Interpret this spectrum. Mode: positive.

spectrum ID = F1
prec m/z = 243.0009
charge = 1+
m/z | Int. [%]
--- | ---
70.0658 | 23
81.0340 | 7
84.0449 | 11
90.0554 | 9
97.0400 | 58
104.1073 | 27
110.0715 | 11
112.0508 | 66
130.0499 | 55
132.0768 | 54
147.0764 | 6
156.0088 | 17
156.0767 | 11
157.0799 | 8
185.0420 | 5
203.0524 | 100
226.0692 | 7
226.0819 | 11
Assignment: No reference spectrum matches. Formula: undetermined. By mass alone: 90.0554 C3H8NO2+. Elutes at 14 s.

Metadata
Source: Homo sapiens
Acquired on: Q Exactive
Study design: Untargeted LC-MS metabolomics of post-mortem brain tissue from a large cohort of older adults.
Material: brain tissue
Title: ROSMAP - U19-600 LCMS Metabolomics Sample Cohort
